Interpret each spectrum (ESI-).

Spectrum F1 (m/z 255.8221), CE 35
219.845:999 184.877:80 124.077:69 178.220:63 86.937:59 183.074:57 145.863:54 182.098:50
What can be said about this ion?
Likely inorganic or metal-containing ion. (p = 0.65). It comes off at 1.2 min.

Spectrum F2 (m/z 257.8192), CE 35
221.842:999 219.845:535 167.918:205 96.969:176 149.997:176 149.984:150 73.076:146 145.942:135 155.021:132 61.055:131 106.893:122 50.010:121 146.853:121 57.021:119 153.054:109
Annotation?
Likely inorganic or metal-containing ion. (p = 0.65). It comes off at 1.2 min.

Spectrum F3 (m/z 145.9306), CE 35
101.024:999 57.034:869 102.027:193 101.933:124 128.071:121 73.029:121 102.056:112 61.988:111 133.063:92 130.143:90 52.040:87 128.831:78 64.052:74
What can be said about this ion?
Likely inorganic or metal-containing ion. This scan alone may not settle the call. (p = 0.78) The spectrum may be mixed. It comes off at 1.2 min.

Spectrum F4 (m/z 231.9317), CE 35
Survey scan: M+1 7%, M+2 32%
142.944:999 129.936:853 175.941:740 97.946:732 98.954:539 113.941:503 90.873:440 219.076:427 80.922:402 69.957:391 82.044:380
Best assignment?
Likely inorganic or metal-containing ion. (p = 0.65). It comes off at 1.2 min.

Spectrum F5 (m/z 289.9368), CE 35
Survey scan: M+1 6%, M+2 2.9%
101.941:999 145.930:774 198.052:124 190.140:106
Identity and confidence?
Likely inorganic or metal-containing ion. (p = 0.65). It comes off at 1.2 min.

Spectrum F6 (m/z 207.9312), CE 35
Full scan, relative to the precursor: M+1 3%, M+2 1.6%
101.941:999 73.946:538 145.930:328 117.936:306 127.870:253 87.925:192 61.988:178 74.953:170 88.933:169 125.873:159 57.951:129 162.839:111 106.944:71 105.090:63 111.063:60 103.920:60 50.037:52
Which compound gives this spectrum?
Likely inorganic or metal-containing ion. (p = 0.80). It comes off at 1.2 min.

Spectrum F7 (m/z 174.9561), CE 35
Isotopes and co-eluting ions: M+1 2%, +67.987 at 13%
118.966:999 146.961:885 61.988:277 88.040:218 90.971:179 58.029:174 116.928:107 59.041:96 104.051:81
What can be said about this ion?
Likely inorganic or metal-containing ion. (p = 0.80). It comes off at 1.2 min.

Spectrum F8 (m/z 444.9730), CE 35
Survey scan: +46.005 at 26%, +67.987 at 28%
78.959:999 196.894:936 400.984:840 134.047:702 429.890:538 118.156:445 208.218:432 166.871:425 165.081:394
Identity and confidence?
Likely inorganic or metal-containing ion. (p = 0.65). It comes off at 1.2 min.

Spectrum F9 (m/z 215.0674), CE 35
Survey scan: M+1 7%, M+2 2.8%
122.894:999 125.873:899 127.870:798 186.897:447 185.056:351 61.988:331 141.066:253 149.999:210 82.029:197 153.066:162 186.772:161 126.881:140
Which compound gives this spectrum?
Composition C8H11N2O5-; not identified further. Much of the strong signal is not assigned to this ion. It comes off at 1.2 min.

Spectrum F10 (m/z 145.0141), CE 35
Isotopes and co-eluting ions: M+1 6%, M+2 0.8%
101.024:999[C4H5O3- (loss of CO2)] 100.933:550 73.029:183[C3H5O2- (loss of C2O3)] 57.034:115[C3H5O- (loss of C2O4)] 145.014:71[C5H5O5- precursor]
What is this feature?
Tentatively Alpha-ketoglutaric acid, O=C(O)CCC(=O)C(=O)O (C5H6O5, [M-H]-). (p = 0.51). It comes off at 1.2 min.
Structure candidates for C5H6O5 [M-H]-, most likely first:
- Alpha-ketoglutaric acid, O=C(O)CCC(=O)C(=O)O, p=0.51
- 2-formyl-2-methylpropanedioic acid, CC(C=O)(C(=O)O)C(=O)O, p=0.03
- not listed, p=0.46

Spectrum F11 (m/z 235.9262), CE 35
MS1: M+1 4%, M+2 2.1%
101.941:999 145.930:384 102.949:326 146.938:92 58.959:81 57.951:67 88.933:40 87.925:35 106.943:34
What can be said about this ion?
Likely inorganic or metal-containing ion. (p = 0.80). It comes off at 1.2 min.

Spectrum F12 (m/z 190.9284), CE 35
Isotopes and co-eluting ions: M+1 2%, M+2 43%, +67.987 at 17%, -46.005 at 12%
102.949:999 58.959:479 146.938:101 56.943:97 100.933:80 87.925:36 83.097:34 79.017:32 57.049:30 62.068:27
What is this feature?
Likely inorganic or metal-containing ion. (p = 0.80). It comes off at 1.2 min.

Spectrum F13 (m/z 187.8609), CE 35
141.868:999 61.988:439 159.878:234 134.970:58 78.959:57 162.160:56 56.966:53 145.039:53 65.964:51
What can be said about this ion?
Likely inorganic or metal-containing ion. This scan alone may not settle the call. (p = 0.78). It comes off at 1.3 min.

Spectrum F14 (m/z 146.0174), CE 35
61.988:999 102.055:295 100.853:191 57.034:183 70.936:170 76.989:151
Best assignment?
Composition C5H5O5-; not identified further. The selected precursor is its M+1 isotope peak. The spectrum may be mixed. It comes off at 1.3 min.

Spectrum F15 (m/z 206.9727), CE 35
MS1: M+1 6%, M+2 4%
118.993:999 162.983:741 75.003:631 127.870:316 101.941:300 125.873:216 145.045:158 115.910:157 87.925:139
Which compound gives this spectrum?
Likely inorganic or metal-containing ion. (p = 0.80). It comes off at 1.3 min.

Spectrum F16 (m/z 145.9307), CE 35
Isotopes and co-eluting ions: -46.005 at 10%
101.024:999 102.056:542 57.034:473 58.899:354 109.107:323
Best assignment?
Likely inorganic or metal-containing ion. This scan alone may not settle the call. (p = 0.78). It comes off at 1.3 min.

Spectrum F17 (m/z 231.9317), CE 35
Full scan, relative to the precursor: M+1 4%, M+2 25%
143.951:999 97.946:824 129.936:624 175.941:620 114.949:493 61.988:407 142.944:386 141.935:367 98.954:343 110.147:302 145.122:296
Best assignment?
Likely inorganic or metal-containing ion. (p = 0.80). It comes off at 1.3 min.

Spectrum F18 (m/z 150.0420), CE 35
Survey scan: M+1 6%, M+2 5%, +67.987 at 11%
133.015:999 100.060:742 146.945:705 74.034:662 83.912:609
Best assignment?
Likely formula C5H5N5O ([M-H]-, ion C5H4N5O-). Much of the strong signal is not assigned to this ion. It comes off at 1.3 min.

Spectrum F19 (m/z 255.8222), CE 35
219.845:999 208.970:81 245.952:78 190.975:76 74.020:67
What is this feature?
Likely inorganic or metal-containing ion. (p = 0.65). It comes off at 1.3 min.

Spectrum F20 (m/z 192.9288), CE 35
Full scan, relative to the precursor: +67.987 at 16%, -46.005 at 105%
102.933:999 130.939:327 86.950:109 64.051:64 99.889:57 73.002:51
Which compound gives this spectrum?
Likely inorganic or metal-containing ion. (p = 0.80). It comes off at 1.3 min.

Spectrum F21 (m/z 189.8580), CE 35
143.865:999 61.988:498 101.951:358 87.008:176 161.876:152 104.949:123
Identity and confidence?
Likely inorganic or metal-containing ion. This scan alone may not settle the call. (p = 0.78). It comes off at 1.3 min.

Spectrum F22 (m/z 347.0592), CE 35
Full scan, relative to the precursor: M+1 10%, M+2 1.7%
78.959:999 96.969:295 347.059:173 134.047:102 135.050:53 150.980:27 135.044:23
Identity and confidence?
[M-H]- of C10H14N5O7P, probably adenosine 5'-monophosphate, Nc1ncnc2c1ncn2C1OC(COP(=O)(O)O)C(O)C1O. Class: Purine nucleotides. The selected precursor is its M+1 isotope peak. (p = 0.80). It comes off at 1.3 min.

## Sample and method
Sample origin: Vibrio cholerae
Mass spectrometer: Thermo Fusion Orbitrap
Run details: method: rp neg; material: bacterial cells; strain: N16961 background; genotype: wild type; sample source: Bacterial origin
Study: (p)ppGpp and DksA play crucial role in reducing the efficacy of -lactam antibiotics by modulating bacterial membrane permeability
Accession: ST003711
